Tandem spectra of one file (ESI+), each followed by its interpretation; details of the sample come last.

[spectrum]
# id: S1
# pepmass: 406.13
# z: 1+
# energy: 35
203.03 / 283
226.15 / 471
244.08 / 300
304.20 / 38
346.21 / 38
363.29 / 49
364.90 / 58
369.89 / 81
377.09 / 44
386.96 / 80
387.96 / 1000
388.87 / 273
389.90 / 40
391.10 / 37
Best ion formula, uncertain: C14H25NNaO11+. This spectrum alone may not be enough to confirm it. Observed at 6.9 min.

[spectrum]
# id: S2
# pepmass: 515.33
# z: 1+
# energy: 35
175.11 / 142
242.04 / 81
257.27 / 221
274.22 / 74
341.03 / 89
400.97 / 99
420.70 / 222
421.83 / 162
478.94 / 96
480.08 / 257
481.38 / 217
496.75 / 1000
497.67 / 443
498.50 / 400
Best ion formula, uncertain: C26H47N2O8+. This spectrum alone may not be enough to confirm it. Observed at 17.0 min.

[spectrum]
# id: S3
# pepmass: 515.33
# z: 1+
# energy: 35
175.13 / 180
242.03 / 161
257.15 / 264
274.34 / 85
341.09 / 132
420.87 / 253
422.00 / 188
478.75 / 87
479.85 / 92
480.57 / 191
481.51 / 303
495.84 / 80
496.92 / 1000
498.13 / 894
Best ion formula, uncertain: C22H43N8O6+. This spectrum alone may not be enough to confirm it. Observed at 17.0 min.

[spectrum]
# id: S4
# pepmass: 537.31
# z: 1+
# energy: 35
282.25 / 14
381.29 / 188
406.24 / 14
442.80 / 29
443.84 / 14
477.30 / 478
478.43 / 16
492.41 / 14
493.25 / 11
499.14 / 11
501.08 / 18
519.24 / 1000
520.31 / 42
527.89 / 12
Best ion formula, uncertain: C33H46O4P+. This spectrum alone may not be enough to confirm it. Observed at 18.8 min.

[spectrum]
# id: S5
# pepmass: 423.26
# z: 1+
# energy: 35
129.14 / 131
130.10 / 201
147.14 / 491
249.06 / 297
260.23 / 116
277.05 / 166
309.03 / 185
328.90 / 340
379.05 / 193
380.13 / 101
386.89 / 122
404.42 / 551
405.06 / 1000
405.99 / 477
Best ion formula, uncertain: C21H35N4O5+. This spectrum alone may not be enough to confirm it. Observed at 19.9 min.

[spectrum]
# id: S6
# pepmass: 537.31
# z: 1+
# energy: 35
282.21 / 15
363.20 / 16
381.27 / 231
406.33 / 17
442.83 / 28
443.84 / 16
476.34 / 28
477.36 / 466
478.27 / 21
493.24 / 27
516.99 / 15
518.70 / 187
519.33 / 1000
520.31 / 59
Best ion formula, uncertain: C33H46O4P+. This spectrum alone may not be enough to confirm it. Observed at 20.1 min.

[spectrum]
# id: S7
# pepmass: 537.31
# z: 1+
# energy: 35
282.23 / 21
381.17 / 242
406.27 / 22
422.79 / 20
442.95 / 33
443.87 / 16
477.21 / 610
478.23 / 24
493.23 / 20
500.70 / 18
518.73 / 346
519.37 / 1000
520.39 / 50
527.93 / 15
Best ion formula, uncertain: C33H46O4P+. This spectrum alone may not be enough to confirm it. Observed at 21.2 min.

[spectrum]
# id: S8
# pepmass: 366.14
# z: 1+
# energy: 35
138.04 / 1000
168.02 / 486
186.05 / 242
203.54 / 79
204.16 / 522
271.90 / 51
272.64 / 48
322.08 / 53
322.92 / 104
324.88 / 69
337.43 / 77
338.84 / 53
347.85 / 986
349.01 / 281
Best ion formula, uncertain: C14H24NO10+. This spectrum alone may not be enough to confirm it. Observed at 21.5 min.

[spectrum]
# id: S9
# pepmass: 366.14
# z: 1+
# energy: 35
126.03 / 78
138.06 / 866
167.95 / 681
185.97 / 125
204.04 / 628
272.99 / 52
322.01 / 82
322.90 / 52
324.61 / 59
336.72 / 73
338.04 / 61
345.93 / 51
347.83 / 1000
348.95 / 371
Best ion formula, uncertain: C14H24NO10+. This spectrum alone may not be enough to confirm it. Observed at 21.6 min.

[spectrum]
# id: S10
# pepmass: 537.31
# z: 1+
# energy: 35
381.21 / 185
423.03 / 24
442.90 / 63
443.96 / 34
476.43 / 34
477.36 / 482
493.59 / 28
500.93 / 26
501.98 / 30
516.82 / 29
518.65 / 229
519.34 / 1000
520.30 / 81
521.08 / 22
Best ion formula, uncertain: C33H46O4P+. This spectrum alone may not be enough to confirm it. Observed at 22.3 min.

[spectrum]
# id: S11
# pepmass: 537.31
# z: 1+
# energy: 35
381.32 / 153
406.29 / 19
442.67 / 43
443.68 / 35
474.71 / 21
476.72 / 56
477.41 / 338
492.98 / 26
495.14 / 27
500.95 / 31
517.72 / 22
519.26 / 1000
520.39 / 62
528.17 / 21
Best ion formula, uncertain: C33H46O4P+. This spectrum alone may not be enough to confirm it. Observed at 22.3 min.

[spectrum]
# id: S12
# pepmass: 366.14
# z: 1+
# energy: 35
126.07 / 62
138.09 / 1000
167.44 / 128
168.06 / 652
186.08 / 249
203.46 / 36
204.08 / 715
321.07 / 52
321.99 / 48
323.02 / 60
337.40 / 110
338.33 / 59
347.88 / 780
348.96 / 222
Best ion formula, uncertain: C14H24NO10+. This spectrum alone may not be enough to confirm it. Observed at 22.8 min.

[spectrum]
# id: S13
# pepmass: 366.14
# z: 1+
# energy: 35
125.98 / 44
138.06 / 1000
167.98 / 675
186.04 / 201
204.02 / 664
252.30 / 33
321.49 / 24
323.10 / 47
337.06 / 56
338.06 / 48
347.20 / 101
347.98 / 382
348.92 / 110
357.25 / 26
Best ion formula, uncertain: C14H24NO10+. This spectrum alone may not be enough to confirm it. Observed at 23.1 min.

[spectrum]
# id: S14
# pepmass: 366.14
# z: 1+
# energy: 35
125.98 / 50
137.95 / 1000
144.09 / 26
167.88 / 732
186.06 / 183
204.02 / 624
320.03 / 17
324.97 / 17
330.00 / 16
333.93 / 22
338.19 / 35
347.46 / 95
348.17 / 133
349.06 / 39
Best ion formula, uncertain: C14H24NO10+. This spectrum alone may not be enough to confirm it. Observed at 24.5 min.

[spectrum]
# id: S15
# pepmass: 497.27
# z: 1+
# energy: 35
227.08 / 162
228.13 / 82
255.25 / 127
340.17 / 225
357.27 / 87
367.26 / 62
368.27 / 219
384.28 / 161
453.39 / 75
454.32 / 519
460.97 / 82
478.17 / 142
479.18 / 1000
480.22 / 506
Best ion formula, uncertain: C22H37N6O7+. This spectrum alone may not be enough to confirm it. Observed at 24.5 min.

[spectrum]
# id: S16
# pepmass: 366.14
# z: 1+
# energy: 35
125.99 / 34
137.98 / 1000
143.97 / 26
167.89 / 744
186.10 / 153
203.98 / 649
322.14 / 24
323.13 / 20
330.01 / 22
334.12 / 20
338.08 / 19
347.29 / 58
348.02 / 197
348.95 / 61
Best ion formula, uncertain: C14H24NO10+. This spectrum alone may not be enough to confirm it. Observed at 24.6 min.

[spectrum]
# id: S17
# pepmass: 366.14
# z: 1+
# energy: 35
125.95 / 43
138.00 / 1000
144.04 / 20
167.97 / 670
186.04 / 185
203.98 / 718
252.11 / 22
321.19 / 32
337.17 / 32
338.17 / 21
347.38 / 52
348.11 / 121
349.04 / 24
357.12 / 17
Best ion formula, uncertain: C14H24NO10+. This spectrum alone may not be enough to confirm it. Observed at 25.9 min.

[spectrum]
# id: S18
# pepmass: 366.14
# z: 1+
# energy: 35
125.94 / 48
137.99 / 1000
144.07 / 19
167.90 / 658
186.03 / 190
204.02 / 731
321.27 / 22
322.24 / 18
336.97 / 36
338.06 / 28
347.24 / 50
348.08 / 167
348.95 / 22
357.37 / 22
Best ion formula, uncertain: C14H24NO10+. This spectrum alone may not be enough to confirm it. Observed at 26.0 min.

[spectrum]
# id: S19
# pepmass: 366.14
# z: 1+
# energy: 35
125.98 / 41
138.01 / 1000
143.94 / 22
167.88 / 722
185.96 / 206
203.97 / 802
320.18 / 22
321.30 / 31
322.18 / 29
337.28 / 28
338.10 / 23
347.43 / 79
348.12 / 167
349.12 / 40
Best ion formula, uncertain: C14H24NO10+. This spectrum alone may not be enough to confirm it. Observed at 27.2 min.

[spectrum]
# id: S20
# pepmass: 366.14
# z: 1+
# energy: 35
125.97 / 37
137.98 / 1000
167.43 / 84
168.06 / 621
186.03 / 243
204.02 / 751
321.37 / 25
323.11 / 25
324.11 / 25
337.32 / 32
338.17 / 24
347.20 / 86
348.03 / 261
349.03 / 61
Best ion formula, uncertain: C14H24NO10+. This spectrum alone may not be enough to confirm it. Confidence 0.79. Observed at 27.4 min.

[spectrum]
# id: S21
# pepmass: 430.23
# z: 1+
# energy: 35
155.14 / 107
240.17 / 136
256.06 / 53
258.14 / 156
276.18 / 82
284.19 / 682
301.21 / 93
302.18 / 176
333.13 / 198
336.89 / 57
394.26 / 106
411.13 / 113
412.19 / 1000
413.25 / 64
Best ion formula, uncertain: C18H32N5O7+. This spectrum alone may not be enough to confirm it. Confidence 0.59. Observed at 27.6 min.

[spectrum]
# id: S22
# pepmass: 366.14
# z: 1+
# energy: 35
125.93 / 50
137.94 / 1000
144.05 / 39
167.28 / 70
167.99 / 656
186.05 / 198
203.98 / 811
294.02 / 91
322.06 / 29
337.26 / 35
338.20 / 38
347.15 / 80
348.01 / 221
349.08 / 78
Best ion formula, uncertain: C14H24NO10+. This spectrum alone may not be enough to confirm it. Observed at 28.6 min.

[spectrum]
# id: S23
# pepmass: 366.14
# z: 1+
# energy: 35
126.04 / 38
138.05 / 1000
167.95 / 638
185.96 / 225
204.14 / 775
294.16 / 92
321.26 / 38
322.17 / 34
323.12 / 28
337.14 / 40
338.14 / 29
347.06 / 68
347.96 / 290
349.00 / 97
Tentatively Glycan Lacto-N-biose, CC(=O)NC1C(O)OC(CO)C(O)C1OC1OC(CO)C(O)C(O)C1O or a related isomer (C14H25NO11, [M+H-H2O]+). This spectrum alone may not be enough to confirm it. Confidence 0.64. Observed at 28.7 min.
Chance of each structure for C14H25NO11 [M+H-H2O]+: 0.14 Glycan Lacto-N-biose, CC(=O)NC1C(O)OC(CO)C(O)C1OC1OC(CO)C(O)C(O)C1O; 0.05 Gal.beta.1-4GlcNAc, CC(=O)NC1C(O)OC(CO)C(OC2OC(CO)C(O)C(O)C2O)C1O; 0.03 GlcNAcbeta1-3Galbeta, CC(=O)NC1C(OC2C(O)C(O)OC(CO)C2O)OC(CO)C(O)C1O; 0.03 beta-Galp-(1->6)-GlcNAcp, CC(=O)NC1C(O)OC(COC2OC(CO)C(O)C(O)C2O)C(O)C1O; 0.03 beta-GalNAc-(1->4)-Gal, CC(=O)NC1C(OC2C(CO)OC(O)C(O)C2O)OC(CO)C(O)C1O; 0.72 none of these

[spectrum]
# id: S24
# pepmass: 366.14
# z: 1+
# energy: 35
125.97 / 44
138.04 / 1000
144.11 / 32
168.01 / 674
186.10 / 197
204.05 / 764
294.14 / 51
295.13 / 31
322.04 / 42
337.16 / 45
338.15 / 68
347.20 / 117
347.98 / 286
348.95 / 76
Best ion formula, uncertain: C14H24NO10+. This spectrum alone may not be enough to confirm it. Observed at 30.0 min.

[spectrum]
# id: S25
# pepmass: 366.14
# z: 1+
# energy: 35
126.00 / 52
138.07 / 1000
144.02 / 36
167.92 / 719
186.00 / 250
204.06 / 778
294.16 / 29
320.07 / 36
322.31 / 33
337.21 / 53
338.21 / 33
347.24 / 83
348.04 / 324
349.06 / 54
Best ion formula, uncertain: C14H24NO10+. This spectrum alone may not be enough to confirm it. Observed at 30.1 min.

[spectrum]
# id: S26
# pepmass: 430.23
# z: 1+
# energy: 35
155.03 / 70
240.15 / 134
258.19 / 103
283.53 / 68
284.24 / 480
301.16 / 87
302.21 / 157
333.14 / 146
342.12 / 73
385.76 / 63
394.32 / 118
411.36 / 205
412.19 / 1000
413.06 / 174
Best ion formula, uncertain: C18H32N5O7+. This spectrum alone may not be enough to confirm it. Confidence 0.65. Observed at 30.1 min.

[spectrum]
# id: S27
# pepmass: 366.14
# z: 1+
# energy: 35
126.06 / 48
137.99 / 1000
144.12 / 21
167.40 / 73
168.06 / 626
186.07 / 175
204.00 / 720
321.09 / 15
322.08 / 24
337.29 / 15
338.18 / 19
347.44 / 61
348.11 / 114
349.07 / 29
Best ion formula, uncertain: C14H24NO10+. This spectrum alone may not be enough to confirm it. Observed at 31.5 min.

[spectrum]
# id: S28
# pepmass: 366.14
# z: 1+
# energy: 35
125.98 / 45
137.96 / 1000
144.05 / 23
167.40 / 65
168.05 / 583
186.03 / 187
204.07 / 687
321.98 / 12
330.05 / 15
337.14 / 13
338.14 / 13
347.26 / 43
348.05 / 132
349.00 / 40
Best ion formula, uncertain: C14H24NO10+. This spectrum alone may not be enough to confirm it. Observed at 31.6 min.

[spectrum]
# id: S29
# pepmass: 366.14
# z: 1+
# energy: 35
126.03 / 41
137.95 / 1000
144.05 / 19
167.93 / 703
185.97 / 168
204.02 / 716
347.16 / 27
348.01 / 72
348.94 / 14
Best ion formula, uncertain: C14H24NO10+. This spectrum alone may not be enough to confirm it. Observed at 32.7 min.

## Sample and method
Species: Homo sapiens
Acquired on: Thermo LTQ XL
Study design: In-gel proteomic characterization of pooled exercise-induced sweat to deepen coverage of the sweat protein content. Pooled sweat was separated on two SDS-PAGE gels with different loading (peptide-based vs protein-based), and gel slices were analysed.
Method: gel loaded with 175ug_Peptide
Material: sweat
Fraction: gel slice 3
Treatment: exercise on treadmill
Data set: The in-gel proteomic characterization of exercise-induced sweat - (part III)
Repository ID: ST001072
